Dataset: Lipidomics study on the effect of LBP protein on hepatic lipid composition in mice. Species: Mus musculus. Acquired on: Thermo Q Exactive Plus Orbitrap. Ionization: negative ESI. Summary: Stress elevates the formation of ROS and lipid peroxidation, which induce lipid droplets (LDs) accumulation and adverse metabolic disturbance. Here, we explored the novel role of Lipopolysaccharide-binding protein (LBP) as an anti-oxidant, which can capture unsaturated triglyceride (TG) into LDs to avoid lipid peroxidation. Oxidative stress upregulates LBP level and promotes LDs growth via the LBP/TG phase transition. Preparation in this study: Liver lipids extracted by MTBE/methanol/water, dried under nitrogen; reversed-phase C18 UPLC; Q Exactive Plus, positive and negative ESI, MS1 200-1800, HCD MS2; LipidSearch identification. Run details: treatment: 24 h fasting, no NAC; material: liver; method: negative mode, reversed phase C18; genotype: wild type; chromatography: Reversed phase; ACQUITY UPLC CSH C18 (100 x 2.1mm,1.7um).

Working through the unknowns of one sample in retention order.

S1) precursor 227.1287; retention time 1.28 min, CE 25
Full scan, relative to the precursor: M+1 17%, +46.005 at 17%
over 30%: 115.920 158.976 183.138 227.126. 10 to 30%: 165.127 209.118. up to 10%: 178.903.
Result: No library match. No formula scored well. Neutral losses: H2O to 209.118, CO2 to 183.138.

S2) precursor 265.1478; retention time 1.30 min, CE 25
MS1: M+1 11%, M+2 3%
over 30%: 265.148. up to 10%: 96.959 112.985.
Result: Ion formula probably C12H25O4S-. This scan alone may not settle the call.

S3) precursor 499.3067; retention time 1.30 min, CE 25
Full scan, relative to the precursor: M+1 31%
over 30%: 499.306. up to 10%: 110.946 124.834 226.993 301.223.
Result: Ion formula probably C30H43O6-. This ion alone may not settle the call.

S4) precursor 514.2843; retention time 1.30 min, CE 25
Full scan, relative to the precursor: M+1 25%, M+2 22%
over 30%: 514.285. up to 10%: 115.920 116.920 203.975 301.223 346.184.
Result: Ion formula probably C26H44NO7S-. This scan alone may not settle the call.

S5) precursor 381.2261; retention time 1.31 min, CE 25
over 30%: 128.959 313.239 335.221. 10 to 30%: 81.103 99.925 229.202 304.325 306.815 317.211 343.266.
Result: Ion formula probably C19H34NaO6-. This ion alone may not settle the call. The spectrum may be mixed.

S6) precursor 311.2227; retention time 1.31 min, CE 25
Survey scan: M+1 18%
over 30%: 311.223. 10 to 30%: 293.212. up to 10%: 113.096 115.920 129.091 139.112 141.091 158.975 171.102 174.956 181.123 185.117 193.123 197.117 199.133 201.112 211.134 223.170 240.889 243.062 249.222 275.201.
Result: Ion C18H31O4-, likely [M-H]- of C18H32O4; structure open.
Structure candidates for C18H32O4 [M-H]-, most likely first: CCCCCC1OC1CC1OC1CCCCCCCC(=O)O (0.18); something else (0.82)

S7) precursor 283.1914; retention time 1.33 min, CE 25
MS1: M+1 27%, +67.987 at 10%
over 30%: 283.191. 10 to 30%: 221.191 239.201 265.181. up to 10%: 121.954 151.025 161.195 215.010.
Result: Ion C16H27O4-, likely [M-H]- of C16H28O4; structure open. Class: Fatty Acyls.

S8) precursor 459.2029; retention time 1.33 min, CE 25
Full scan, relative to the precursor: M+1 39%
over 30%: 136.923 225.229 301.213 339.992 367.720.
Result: Ion formula probably C25H31O8-. Much of the strong signal is not assigned to this ion.

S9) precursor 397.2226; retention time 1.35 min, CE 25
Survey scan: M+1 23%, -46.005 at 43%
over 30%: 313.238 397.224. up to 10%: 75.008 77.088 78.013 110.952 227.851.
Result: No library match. Ranked ion formulas (unconfirmed): C21H33O7- (40% of fragment height).

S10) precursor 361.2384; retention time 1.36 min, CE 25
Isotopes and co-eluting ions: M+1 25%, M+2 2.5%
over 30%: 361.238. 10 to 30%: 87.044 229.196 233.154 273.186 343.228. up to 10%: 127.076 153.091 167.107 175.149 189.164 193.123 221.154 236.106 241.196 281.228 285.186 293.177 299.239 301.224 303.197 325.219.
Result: Fragments: 273.186 C18H25O2-, 233.154 C15H21O2-, 229.196 C17H25-. Ion C22H33O4-, likely [M-H]- of C22H34O4; structure open. Class: Fatty Acyls.

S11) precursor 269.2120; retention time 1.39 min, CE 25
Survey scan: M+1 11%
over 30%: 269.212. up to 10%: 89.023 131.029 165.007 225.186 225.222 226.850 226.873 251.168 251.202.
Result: Ion formula probably C16H29O3-. This scan alone may not settle the call.

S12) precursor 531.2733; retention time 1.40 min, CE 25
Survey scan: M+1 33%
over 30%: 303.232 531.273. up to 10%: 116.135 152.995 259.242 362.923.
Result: A weak lead: LPG 20:4, C26H45O9P, [M-H]-.

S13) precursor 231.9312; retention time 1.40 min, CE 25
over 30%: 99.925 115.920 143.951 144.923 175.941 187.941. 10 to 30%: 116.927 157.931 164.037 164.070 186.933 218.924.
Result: Likely inorganic or metal-containing ion.

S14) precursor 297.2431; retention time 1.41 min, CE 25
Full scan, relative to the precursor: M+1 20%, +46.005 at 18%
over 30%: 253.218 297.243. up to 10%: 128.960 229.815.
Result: Ion formula probably C18H33O3-.

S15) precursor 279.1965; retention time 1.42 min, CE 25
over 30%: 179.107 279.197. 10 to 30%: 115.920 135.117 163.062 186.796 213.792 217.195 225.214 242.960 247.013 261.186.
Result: Ion formula probably C17H27O3-. This ion alone may not settle the call. The spectrum may be mixed.

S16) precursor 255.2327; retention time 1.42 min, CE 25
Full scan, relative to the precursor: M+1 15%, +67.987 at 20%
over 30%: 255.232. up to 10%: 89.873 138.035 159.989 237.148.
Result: Ion formula probably C16H31O2-. May be an in-source fragment.

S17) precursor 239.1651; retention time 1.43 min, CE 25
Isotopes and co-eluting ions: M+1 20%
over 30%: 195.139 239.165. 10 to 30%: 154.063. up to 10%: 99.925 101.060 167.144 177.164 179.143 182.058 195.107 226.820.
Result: Ion C14H23O3-, likely [M-H]- of C14H24O3; structure open.
Structure candidates for C14H24O3 [M-H]-, most likely first: 4-hydroxy-5-methyl-3-nonylideneoxolan-2-one, CCCCCCCCC=C1C(=O)OC(C)C1O (0.12); something else (0.88)

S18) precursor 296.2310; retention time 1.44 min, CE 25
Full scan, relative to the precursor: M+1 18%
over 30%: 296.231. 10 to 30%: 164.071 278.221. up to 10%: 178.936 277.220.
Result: Ion formula probably C18H31O3-. What was isolated is the M+1 isotope of that ion.

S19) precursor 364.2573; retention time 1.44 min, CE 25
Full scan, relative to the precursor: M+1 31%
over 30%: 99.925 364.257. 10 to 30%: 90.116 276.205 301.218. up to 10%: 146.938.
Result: Composition C22H35O4-; not identified further. What was isolated is the M+1 isotope of that ion.

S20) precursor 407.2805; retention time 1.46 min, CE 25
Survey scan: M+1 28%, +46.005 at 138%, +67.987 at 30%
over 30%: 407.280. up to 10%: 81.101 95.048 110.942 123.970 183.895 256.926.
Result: Ion formula probably C24H39O5-. This ion alone may not settle the call.

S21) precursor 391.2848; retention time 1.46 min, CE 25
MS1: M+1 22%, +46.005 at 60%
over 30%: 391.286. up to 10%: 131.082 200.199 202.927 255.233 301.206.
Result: Ion formula probably C24H39O4-. This scan alone may not settle the call.

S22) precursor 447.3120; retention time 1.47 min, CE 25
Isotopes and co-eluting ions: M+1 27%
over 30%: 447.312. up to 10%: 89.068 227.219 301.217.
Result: Ion formula probably C27H43O5-.
